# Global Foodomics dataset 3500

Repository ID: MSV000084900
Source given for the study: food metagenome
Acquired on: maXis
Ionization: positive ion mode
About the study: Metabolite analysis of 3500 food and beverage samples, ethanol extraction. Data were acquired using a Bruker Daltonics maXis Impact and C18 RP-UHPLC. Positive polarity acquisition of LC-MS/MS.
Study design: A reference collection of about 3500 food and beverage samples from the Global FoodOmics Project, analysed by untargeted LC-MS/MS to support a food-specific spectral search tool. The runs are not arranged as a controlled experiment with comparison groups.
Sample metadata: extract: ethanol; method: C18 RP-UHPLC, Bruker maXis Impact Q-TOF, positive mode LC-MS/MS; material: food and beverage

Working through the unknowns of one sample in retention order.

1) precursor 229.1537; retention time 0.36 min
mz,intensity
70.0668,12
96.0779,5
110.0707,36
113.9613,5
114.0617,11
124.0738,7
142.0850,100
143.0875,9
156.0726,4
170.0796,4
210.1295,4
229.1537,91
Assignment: [M]+ of C11H21N2O3, probably Tmap, CC(C(=O)N1CCCC1C(=O)[O-])[N+](C)(C)C. Confidence 0.76.
Ranked candidates for C11H20N2O3 [M]+: Tmap, CC(C(=O)N1CCCC1C(=O)[O-])[N+](C)(C)C (0.76); other (0.24)
Assigned peaks: m/z 124.0738 C7H10NO+; m/z 142.0850 C7H12NO2+; m/z 229.1537 precursor

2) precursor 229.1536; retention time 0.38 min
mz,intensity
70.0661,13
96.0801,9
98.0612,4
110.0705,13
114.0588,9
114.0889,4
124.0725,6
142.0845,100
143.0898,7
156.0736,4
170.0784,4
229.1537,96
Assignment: [M]+ of C11H21N2O3, probably Tmap, CC(C(=O)N1CCCC1C(=O)[O-])[N+](C)(C)C. This scan alone may not settle the call. Confidence 0.73.
Ranked candidates for C11H20N2O3 [M]+: Tmap, CC(C(=O)N1CCCC1C(=O)[O-])[N+](C)(C)C (0.73); other (0.27)
Assigned peaks: m/z 96.0801 C6H10N+; m/z 142.0845 C7H12NO2+; m/z 229.1537 precursor

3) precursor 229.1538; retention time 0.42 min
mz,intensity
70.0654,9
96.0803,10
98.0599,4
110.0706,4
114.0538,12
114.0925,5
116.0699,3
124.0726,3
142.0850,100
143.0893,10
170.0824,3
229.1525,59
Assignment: Tentatively Tmap, CC(C(=O)N1CCCC1C(=O)[O-])[N+](C)(C)C (C11H21N2O3, [M]+). Confidence 0.69.
Ranked candidates: Tmap, CC(C(=O)N1CCCC1C(=O)[O-])[N+](C)(C)C as [M]+ (0.69); C[N+](C)(C)CCC(=O)N1CCCC1C(=O)O as [M]+ (in silico) (0.03); other (0.28)
Assigned peaks: m/z 70.0654 C4H8N+; m/z 96.0803 C6H10N+; m/z 114.0538 C5H8NO2+; m/z 142.0850 C7H12NO2+; m/z 229.1525 precursor

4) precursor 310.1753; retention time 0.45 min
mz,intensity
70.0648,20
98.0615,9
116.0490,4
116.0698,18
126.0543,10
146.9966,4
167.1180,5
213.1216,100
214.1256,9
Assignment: Likely Pro-Pro-Pro, O=C(O)C1CCCN1C(=O)C1CCCN1C(=O)C1CCCN1 or a close isomer (C15H23N3O4, [M+H]+). Class: Polypeptides. Confidence 0.76.
Ranked candidates for C15H23N3O4 [M+H]+: Pro-Pro-Pro, O=C(O)C1CCCN1C(=O)C1CCCN1C(=O)C1CCCN1 (0.76); other (0.24)
Assigned peaks: m/z 70.0648 C4H8N+; m/z 116.0698 C5H10NO2+; m/z 126.0543 C6H8NO2+; m/z 167.1180 C9H15N2O+; m/z 213.1216 C10H17N2O3+

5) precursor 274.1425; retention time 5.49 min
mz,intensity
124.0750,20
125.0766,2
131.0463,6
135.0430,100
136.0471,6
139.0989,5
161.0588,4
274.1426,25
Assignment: [M+H]+ of C16H19NO3, probably Piperamide-C5:1, O=C(C=CCCc1ccc2c(c1)OCO2)N1CCCC1. Class: Benzodioxoles. Confidence 0.71.
Ranked candidates for C16H19NO3 [M+H]+: Piperamide-C5:1, O=C(C=CCCc1ccc2c(c1)OCO2)N1CCCC1 (0.71); other (0.29)
Assigned peaks: m/z 124.0750 C7H10NO+ (piece *C=CC(=O)N1CCCC1); m/z 135.0430 C8H7O2+ methylenedioxybenzyl or methoxybenzoyl; m/z 161.0588 C10H9O2+; m/z 274.1426 precursor

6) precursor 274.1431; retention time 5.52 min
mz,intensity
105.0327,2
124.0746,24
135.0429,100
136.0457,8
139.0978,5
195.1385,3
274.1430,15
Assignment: [M+H]+ of C16H19NO3, probably Piperamide-C5:1, O=C(C=CCCc1ccc2c(c1)OCO2)N1CCCC1. Class: Benzodioxoles. Confidence 0.71.
Ranked candidates for C16H19NO3 [M+H]+: Piperamide-C5:1, O=C(C=CCCc1ccc2c(c1)OCO2)N1CCCC1 (0.71); other (0.29)
Assigned peaks: m/z 124.0746 C7H10NO+ (piece *C=CC(=O)N1CCCC1); m/z 135.0429 C8H7O2+ methylenedioxybenzyl or methoxybenzoyl; m/z 274.1430 precursor

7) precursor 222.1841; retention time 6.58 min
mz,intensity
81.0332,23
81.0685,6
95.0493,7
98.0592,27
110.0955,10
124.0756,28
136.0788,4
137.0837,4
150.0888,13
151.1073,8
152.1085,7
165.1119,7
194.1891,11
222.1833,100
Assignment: Probably FA 10:2 amide of pyrrolidine, C14H23NO, as [M+H]+. Confidence 0.81.
Assigned peaks: m/z 81.0332 C5H5O+; m/z 81.0685 C6H9+; m/z 95.0493 C6H7O+; m/z 98.0592 C5H8NO+; m/z 110.0955 C7H12N+; m/z 124.0756 C7H10NO+; m/z 194.1891 C13H24N+; m/z 222.1833 precursor

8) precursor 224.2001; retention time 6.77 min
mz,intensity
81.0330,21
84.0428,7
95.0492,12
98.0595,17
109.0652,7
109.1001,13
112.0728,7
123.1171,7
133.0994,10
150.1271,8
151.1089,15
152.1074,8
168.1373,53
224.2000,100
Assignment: Probably FA 10:2 amide of isobutylamine, C14H25NO, as [M+H]+. Confidence 0.75.
Assigned peaks: m/z 81.0330 C5H5O+; m/z 84.0428 C4H6NO+; m/z 95.0492 C6H7O+; m/z 98.0595 C5H8NO+; m/z 109.0652 C7H9O+; m/z 109.1001 C8H13+; m/z 123.1171 C9H15+; m/z 150.1271 C10H16N+; m/z 168.1373 C10H18NO+; m/z 224.2000 precursor

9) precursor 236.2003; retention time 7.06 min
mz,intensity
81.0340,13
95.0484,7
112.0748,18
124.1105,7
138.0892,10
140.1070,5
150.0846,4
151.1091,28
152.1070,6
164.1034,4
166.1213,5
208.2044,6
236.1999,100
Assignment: Best ion formula, uncertain: C15H26NO+. Confidence 0.77.
Assigned peaks: m/z 81.0340 C5H5O+; m/z 95.0484 C6H7O+; m/z 112.0748 C6H10NO+; m/z 124.1105 C8H14N+; m/z 138.0892 C8H12NO+; m/z 140.1070 C8H14NO+; m/z 152.1070 C9H14NO+; m/z 166.1213 C10H16NO+; m/z 208.2044 C14H26N+; m/z 236.1999 precursor

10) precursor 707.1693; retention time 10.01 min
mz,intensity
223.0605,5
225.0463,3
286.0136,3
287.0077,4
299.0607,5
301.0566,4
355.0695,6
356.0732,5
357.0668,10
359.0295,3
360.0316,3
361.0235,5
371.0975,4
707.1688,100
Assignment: Reads as siloxane background ion. This scan alone may not settle the call. Confidence 0.93.

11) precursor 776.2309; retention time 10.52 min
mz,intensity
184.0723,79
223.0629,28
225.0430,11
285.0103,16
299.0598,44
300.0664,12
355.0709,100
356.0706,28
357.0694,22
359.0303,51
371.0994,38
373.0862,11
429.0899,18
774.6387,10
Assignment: Reads as siloxane background ion. Confidence 0.95.

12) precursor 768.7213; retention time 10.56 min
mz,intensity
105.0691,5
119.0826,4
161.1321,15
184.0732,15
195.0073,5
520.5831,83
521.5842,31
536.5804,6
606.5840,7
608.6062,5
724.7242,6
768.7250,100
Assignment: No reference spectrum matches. No confident formula. Small ions: 161.1321 C12H17+, 105.0691 C8H9+.

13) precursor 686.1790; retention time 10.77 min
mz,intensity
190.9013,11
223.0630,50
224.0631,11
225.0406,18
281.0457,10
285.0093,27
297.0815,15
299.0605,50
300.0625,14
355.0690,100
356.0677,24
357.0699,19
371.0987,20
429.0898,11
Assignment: Reads as siloxane background ion. Confidence 0.95.

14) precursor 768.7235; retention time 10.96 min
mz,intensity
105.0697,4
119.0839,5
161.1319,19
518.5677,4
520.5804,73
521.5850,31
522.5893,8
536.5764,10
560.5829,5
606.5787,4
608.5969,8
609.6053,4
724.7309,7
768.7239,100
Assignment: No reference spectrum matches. No confident formula. Small ions: 161.1319 C12H17+, 105.0697 C8H9+.

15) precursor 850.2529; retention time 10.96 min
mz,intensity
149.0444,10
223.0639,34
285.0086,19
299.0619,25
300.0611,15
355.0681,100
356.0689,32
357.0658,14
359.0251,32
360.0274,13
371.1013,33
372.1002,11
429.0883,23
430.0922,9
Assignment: Reads as siloxane background ion. Confidence 0.95.

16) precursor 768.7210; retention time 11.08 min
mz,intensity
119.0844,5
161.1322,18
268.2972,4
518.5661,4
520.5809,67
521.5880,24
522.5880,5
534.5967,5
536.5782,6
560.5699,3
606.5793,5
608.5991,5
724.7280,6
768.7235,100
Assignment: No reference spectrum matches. No confident formula. Small ions: 161.1322 C12H17+, 119.0844 C9H11+.

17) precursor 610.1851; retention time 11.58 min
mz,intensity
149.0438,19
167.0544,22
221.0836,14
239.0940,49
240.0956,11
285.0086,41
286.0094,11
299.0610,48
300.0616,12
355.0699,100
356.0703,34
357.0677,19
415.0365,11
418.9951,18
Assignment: Reads as siloxane background ion. Confidence 0.95.

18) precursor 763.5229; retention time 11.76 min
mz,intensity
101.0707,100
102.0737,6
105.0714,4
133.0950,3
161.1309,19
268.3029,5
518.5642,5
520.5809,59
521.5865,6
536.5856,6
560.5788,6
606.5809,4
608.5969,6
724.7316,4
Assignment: Composition C42H77NaO8P+; not identified further. This ion alone may not settle the call. Much of the strong signal is not assigned to this ion.

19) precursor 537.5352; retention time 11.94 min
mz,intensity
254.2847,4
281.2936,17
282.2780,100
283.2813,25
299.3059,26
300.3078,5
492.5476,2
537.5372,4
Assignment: Tentatively N-[2-(hexadecanoylamino)ethyl]hexadecanamide, CCCCCCCCCCCCCCCC(=O)NCCNC(=O)CCCCCCCCCCCCCCC or a related isomer (C34H68N2O2, [M+H]+). Class: Fatty Acyls. Confidence 0.68.
Ranked candidates for C34H68N2O2 [M+H]+: N-[2-(hexadecanoylamino)ethyl]hexadecanamide, CCCCCCCCCCCCCCCC(=O)NCCNC(=O)CCCCCCCCCCCCCCC (0.68); other (0.32)
Assigned peaks: m/z 281.2936 C18H37N2+; m/z 282.2780 C18H36NO+; m/z 299.3059 C18H39N2O+; m/z 537.5372 precursor

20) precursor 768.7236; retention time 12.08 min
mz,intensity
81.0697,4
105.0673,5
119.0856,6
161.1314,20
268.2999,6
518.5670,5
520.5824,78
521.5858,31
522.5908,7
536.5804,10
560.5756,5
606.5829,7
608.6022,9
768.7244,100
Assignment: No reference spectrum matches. No confident formula. Small ions: 161.1314 C12H17+, 119.0856 C9H11+, 81.0697 C6H9+.

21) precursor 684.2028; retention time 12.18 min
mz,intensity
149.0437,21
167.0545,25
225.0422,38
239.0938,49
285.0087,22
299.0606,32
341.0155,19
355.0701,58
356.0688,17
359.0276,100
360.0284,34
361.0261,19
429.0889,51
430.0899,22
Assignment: Reads as siloxane background ion. Confidence 0.95.

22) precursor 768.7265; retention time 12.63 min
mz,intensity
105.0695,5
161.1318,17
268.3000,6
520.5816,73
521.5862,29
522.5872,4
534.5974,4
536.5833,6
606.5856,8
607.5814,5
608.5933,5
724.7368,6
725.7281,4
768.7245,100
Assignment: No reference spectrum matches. No confident formula. Small ions: 161.1318 C12H17+, 105.0695 C8H9+.

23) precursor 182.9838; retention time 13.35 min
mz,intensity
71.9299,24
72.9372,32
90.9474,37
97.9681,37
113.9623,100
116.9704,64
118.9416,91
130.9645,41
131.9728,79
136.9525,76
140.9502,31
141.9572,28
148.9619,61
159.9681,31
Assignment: Reads as inorganic or metal-containing ion. Confidence 0.80.
